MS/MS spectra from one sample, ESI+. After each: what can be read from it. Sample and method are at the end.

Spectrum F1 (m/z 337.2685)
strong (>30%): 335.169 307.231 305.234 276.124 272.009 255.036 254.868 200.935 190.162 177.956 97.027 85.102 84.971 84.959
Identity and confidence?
Formula: undetermined. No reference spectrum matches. Retention 1074 s.

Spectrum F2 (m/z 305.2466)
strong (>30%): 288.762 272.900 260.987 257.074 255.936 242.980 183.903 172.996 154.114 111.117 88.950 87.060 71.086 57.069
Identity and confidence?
Formula: undetermined. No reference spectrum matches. Retention 1075 s.

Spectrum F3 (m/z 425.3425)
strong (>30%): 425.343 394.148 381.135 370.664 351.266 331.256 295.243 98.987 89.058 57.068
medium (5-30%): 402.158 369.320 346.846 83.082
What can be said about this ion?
Ion formula probably C29H45O2+. Retention 1075 s.

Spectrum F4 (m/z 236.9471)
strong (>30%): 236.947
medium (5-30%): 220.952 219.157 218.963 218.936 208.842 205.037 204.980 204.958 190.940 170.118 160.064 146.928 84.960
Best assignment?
Ion formula probably C6H3Cl2N2O4+. Retention 1077 s.

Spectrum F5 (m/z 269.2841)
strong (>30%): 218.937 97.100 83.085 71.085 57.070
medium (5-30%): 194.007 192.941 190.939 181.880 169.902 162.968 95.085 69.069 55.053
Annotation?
Ion formula probably C18H37O+. (p = 0.86). Retention 1078 s.
Assigned peaks: 55.053 = C4H7+; 57.070 = C4H9+; 69.069 = C5H9+; 71.085 = C5H11+; 83.085 = C6H11+; 95.085 = C7H11+; 97.100 = C7H13+

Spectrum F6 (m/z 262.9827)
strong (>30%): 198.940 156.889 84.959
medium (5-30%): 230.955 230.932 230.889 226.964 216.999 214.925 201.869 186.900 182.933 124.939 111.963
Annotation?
Losses from the precursor: CH4O to 230.955. Formula: undetermined. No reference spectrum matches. Retention 1108 s.

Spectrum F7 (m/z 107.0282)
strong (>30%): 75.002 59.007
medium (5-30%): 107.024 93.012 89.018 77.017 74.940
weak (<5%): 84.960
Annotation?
Losses from the precursor: H2O to 89.018, CH2O to 77.017, CH4O to 75.002. Formula: undetermined. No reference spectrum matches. Retention 1110 s.

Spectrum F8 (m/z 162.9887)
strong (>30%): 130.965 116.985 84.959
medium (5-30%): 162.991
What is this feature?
Likely inorganic or metal-containing ion. (p = 0.80). Retention 1117 s.

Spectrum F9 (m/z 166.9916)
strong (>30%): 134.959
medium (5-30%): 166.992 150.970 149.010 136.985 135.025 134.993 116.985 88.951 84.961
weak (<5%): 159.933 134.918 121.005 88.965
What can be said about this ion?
Likely inorganic or metal-containing ion. (p = 0.80). Retention 1119 s.

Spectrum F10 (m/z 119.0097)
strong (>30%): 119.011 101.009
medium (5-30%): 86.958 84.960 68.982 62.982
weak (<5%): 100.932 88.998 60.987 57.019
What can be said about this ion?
Likely inorganic or metal-containing ion. A better scan would help confirm this. (p = 0.77). Retention 1127 s.

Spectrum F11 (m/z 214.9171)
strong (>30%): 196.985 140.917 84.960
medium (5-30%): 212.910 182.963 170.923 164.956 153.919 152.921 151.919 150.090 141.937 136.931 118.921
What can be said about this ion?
Likely inorganic or metal-containing ion. A better scan would help confirm this. (p = 0.76). Retention 1135 s.

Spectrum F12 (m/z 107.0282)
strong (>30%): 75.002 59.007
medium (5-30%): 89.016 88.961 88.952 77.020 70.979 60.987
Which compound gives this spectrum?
Losses from the precursor: H2O to 89.016, CH4O to 75.002, C2H6O to 60.987. Formula: undetermined. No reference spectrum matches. Retention 1142 s.

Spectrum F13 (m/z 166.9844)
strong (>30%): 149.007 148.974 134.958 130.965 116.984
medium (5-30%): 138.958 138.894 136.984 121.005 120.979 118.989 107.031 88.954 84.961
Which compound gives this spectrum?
Losses from the precursor: H2O to 148.974, CH4O to 134.958. Formula: undetermined. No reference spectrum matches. Retention 1157 s.

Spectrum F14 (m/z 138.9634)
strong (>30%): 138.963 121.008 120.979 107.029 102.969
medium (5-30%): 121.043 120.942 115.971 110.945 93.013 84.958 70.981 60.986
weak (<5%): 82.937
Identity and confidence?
Likely inorganic or metal-containing ion. (p = 0.80). Retention 1166 s.

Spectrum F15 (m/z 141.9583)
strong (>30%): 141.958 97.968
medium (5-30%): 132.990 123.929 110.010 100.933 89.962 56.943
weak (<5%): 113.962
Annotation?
Likely inorganic or metal-containing ion. (p = 0.80). Retention 1172 s.

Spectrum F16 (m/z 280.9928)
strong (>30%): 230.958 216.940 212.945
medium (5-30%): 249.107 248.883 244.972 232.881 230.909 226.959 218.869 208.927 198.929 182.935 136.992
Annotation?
Likely inorganic or metal-containing ion. (p = 0.80). Retention 1175 s.

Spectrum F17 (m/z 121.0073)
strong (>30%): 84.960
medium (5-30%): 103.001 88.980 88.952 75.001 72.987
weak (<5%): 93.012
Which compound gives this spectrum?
Likely inorganic or metal-containing ion. (p = 0.80). Retention 1180 s.

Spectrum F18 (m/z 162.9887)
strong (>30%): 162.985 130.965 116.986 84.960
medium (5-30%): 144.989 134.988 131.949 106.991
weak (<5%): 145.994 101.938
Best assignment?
Likely inorganic or metal-containing ion. (p = 0.80). Retention 1180 s.

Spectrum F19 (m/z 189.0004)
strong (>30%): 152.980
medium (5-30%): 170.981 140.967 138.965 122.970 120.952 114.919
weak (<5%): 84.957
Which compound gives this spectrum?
Likely metal adduct ion. (p = 0.56). Retention 1194 s.

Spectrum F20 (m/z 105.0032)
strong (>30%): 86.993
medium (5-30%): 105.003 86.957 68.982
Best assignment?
Losses from the precursor: H2O to 86.993, 2 H2O to 68.982. Formula: undetermined. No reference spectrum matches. Retention 1195 s.

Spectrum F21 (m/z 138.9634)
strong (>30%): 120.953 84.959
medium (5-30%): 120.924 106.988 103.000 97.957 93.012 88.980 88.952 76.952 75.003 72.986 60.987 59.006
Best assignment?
Likely inorganic or metal-containing ion. (p = 0.80). Retention 1196 s.

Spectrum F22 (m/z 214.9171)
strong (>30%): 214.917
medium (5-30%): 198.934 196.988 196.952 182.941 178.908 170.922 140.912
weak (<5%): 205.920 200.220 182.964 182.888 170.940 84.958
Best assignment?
Likely inorganic or metal-containing ion. A better scan would help confirm this. (p = 0.78). Retention 1198 s.

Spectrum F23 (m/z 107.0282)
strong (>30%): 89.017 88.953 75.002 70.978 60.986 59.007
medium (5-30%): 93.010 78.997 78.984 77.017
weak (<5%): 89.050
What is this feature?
Losses from the precursor: H2O to 89.017, C2H4 to 78.997, CH4O to 75.002, C2H6O to 60.986. Formula: undetermined. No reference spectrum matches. Retention 1203 s.

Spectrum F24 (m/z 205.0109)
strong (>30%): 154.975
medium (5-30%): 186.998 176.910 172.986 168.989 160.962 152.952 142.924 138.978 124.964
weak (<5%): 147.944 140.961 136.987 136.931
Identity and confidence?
Likely inorganic or metal-containing ion. (p = 0.80). Retention 1216 s.

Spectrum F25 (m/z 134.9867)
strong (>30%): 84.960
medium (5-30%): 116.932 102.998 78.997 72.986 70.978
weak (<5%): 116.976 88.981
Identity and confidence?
Likely inorganic or metal-containing ion. (p = 0.80). Retention 1229 s.

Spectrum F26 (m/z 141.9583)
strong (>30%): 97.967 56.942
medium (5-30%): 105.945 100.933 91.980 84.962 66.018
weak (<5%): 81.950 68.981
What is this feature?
Likely inorganic or metal-containing ion. (p = 0.80). Retention 1234 s.

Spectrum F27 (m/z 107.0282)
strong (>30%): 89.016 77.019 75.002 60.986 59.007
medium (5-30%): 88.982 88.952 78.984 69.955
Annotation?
Losses from the precursor: CH4O to 75.002, C2H6O to 60.986. Formula: undetermined. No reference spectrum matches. Retention 1234 s.

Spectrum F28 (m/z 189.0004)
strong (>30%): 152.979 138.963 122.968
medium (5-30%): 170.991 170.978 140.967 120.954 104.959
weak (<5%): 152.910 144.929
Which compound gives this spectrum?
Likely metal adduct ion. (p = 0.56). Retention 1237 s.

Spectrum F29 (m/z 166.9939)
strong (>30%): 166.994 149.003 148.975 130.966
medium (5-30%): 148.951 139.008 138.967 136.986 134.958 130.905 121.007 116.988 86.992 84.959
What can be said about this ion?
Likely inorganic or metal-containing ion. (p = 0.80). Retention 1238 s.

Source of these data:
Acquired on: 6545 Q-TOF LC/MS
Study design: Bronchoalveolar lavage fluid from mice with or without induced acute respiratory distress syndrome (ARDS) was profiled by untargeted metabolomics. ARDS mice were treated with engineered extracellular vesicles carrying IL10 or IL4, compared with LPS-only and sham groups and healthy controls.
This injection: run type: blank
Title: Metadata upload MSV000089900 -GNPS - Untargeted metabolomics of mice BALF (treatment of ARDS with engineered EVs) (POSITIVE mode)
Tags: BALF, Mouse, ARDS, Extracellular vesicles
